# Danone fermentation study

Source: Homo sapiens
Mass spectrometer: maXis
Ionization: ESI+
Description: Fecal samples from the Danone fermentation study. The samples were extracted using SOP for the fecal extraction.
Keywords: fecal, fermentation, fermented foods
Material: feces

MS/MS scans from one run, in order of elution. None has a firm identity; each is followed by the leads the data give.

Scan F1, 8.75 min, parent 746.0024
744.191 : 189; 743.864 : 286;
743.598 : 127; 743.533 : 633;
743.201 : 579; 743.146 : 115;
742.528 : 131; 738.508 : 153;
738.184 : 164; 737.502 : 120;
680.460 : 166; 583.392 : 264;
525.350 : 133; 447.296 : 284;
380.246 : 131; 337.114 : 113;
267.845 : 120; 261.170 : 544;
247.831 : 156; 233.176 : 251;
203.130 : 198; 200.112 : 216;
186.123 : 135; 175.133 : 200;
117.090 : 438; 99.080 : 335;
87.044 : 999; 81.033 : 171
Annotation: By mass alone: 99.080 C6H11O+, 87.044 C4H7O2+. Formula: undetermined. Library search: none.

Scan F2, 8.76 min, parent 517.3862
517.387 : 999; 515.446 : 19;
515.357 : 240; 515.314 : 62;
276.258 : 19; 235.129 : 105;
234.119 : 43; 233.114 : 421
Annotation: Tentative composition C30H54NaO5+. Another ion of the same compound would help confirm this. Confidence 0.55.
Peak formulas, by exact mass: 233.114: C12H18NaO3+; 235.129: C12H20NaO3+; 517.387: precursor

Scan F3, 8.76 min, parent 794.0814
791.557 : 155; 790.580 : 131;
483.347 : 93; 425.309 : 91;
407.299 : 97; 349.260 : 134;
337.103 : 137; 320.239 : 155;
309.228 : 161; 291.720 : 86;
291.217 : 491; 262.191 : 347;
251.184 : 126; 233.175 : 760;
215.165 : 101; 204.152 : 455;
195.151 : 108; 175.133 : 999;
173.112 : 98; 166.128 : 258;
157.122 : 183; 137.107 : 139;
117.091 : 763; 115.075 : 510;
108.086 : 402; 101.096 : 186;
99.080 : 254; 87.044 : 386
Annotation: By mass alone: 137.107 C8H13N2+, 87.044 C4H7O2+. Formula: undetermined. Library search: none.

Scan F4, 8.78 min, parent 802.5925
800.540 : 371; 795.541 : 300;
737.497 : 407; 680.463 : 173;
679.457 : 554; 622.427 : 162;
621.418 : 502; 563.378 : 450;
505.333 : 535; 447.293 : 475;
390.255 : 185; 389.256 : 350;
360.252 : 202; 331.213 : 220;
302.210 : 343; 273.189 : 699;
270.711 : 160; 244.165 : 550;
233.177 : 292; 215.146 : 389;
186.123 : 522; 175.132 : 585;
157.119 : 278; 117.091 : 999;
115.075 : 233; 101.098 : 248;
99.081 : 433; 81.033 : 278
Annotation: By mass alone: 117.091 C6H13O2+, 99.081 C6H11O+. Formula: undetermined. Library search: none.

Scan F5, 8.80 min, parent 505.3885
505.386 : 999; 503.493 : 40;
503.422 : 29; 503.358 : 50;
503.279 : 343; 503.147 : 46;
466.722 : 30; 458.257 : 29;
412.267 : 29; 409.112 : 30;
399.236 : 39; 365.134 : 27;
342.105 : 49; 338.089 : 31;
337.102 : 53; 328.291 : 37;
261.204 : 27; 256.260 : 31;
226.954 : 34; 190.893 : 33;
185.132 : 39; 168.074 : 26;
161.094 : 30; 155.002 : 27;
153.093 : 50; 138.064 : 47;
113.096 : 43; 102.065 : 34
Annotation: By mass alone: 113.096 C7H13O+, 102.065 C3H8N3O+. Formula: undetermined. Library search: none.

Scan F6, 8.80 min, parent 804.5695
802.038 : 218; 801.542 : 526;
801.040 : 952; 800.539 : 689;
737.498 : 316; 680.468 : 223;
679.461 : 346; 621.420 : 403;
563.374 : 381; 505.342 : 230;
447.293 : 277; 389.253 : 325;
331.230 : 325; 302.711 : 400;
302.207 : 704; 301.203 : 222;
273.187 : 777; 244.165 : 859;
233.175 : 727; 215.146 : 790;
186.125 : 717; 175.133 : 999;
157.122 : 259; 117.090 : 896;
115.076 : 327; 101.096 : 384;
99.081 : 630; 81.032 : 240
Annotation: By mass alone: 115.076 C6H11O2+, 101.096 C6H13O+, 99.081 C6H11O+. Formula: undetermined. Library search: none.

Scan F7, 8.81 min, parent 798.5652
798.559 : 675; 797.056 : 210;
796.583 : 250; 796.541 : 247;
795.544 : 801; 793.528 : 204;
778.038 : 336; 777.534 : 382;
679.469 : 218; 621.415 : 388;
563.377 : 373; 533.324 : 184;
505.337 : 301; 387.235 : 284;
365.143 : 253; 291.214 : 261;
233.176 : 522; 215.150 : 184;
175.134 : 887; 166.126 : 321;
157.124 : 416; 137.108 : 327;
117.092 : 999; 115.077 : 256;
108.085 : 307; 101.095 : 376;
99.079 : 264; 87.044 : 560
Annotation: By mass alone: 137.108 C8H13N2+, 87.044 C4H7O2+. Formula: undetermined. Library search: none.

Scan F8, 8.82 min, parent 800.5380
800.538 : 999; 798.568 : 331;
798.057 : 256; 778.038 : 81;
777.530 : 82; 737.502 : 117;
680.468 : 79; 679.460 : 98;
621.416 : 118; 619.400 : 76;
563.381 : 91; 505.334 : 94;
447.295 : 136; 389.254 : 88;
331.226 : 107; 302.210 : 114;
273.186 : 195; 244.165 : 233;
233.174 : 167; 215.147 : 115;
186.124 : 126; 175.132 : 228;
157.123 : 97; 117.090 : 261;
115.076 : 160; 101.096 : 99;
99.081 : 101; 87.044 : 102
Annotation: Tentative composition C43H79NO10P+. A better scan would help confirm this. Confidence 0.70.
Peak formulas, by exact mass: 87.044: C4H7O2+; 101.096: C6H13O+; 115.076: C6H11O2+; 117.090: C6H13O2+; 157.123: C9H17O2+; 175.132: C9H19O3+; 233.174: C12H25O4+; 273.186: C18H25O2+; 302.210: C19H28NO2+; 331.226: C21H31O3+; 389.254: C20H37O7+; 621.416: C35H60NO6P+•; 679.460: C38H66NO7P+•; 737.502: C41H72NO8P+•; 800.538: precursor

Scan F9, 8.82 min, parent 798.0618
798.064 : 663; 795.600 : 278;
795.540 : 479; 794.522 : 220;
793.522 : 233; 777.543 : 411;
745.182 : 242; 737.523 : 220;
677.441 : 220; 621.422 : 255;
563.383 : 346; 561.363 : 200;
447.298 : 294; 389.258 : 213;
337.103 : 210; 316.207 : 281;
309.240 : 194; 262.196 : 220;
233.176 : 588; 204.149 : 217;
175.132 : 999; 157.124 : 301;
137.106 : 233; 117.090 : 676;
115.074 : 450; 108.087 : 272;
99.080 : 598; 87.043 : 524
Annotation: By mass alone: 137.106 C8H13N2+, 87.043 C4H7O2+. Formula: undetermined. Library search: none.

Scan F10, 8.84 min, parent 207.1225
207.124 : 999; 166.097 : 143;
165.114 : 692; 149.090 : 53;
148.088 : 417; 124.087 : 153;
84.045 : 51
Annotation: Likely formula C10H14N4O ([M+H]+, ion C10H15N4O+). Confidence 0.81.
Peak formulas, by exact mass: 124.087: C6H10N3+ loss of C4H5NO; 165.114: C8H13N4+ loss of C2H2O; 166.097: C8H12N3O+ loss of C2H3N; 207.124: precursor

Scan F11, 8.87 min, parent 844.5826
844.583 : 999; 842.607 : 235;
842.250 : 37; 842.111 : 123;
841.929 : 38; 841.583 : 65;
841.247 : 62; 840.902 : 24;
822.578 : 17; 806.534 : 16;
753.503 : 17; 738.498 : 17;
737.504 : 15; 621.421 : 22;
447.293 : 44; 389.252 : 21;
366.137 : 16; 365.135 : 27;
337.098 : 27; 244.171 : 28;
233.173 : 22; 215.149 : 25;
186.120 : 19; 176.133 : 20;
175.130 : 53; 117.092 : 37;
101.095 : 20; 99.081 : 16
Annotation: By mass alone: 117.092 C6H13O2+, 99.081 C6H11O+. Formula: undetermined. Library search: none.

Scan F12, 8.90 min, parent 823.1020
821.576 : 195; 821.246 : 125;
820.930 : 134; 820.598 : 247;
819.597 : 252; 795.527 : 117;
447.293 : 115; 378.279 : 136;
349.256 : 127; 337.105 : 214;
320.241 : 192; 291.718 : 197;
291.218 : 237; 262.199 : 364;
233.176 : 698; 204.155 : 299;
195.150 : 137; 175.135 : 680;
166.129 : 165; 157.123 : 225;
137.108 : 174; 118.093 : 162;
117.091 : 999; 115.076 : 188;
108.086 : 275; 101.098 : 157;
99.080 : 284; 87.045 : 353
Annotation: By mass alone: 157.123 C9H17O2+, 137.108 C8H13N2+, 115.076 C6H11O2+. Formula: undetermined. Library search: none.

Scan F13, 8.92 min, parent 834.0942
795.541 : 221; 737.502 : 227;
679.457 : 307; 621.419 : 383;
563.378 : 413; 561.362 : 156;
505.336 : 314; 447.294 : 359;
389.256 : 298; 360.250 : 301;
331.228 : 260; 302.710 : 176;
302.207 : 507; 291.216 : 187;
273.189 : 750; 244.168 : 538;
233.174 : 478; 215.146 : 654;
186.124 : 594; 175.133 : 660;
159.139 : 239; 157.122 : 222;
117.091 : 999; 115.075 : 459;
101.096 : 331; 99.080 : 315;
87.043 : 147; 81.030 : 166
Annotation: By mass alone: 157.122 C9H17O2+, 117.091 C6H13O2+, 101.096 C6H13O+. Formula: undetermined. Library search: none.

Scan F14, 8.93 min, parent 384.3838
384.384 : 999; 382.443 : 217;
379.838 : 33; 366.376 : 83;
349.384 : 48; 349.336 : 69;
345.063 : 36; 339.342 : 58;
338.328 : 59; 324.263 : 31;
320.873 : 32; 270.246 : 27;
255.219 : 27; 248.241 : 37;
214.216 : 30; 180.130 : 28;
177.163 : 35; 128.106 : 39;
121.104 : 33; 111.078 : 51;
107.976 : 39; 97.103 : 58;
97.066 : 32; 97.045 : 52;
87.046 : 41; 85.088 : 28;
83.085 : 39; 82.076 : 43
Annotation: Tentative composition C24H50NO2+.

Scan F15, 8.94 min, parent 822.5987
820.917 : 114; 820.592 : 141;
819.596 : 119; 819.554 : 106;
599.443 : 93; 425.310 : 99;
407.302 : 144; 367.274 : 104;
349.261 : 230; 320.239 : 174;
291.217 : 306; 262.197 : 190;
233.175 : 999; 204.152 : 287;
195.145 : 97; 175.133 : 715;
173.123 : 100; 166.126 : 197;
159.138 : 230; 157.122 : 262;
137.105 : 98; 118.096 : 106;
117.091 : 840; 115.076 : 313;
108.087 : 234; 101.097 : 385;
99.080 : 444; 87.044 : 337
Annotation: By mass alone: 159.138 C9H19O2+, 117.091 C6H13O2+, 87.044 C4H7O2+. Formula: undetermined. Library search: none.

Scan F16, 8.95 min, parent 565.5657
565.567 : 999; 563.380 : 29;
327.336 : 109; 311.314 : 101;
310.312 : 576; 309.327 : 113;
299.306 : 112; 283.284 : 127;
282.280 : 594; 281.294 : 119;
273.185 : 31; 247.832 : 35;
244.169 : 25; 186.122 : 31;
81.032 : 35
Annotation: [M+H]+ of C36H72N2O2; probably N-[2-(hexadecanoylamino)ethyl]octadecanamide, CCCCCCCCCCCCCCCCCC(=O)NCCNC(=O)CCCCCCCCCCCCCCC or a near isomer. Confidence 0.72.
Ranked candidates for C36H72N2O2 [M+H]+: N-[2-(hexadecanoylamino)ethyl]octadecanamide, CCCCCCCCCCCCCCCCCC(=O)NCCNC(=O)CCCCCCCCCCCCCCC, p=72%; other, p=28%
Peak formulas, by exact mass: 281.294: C18H37N2+; 282.280: C18H36NO+; 299.306: C18H39N2O+; 309.327: C20H41N2+; 310.312: C20H40NO+; 327.336: C20H43N2O+; 565.567: precursor

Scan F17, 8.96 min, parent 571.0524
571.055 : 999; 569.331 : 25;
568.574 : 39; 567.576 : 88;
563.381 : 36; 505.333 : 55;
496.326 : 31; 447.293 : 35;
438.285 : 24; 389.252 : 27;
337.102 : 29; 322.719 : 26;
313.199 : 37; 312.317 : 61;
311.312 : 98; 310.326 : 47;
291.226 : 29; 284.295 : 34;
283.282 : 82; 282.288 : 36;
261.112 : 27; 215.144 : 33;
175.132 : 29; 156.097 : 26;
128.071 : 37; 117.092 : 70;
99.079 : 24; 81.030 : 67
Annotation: By mass alone: 128.071 C6H10NO2+, 117.092 C6H13O2+. Formula: undetermined. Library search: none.

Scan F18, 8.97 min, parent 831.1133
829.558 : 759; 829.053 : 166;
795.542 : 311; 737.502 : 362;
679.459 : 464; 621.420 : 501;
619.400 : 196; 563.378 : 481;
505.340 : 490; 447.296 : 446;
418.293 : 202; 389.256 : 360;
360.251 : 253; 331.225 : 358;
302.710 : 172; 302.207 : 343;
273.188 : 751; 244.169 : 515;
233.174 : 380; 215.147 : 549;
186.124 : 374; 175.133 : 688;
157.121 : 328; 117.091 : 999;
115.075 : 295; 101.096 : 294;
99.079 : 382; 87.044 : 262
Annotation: By mass alone: 117.091 C6H13O2+, 115.075 C6H11O2+, 101.096 C6H13O+, 87.044 C4H7O2+. Formula: undetermined. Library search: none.

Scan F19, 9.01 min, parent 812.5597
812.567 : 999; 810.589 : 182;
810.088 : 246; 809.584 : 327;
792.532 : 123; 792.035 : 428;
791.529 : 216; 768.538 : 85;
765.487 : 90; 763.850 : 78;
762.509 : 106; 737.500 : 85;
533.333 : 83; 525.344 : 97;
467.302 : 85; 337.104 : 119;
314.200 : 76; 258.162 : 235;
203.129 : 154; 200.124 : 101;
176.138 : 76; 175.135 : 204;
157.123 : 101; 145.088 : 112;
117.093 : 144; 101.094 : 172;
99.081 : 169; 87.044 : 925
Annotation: By mass alone: 157.123 C9H17O2+, 99.081 C6H11O+, 87.044 C4H7O2+. Formula: undetermined. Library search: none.
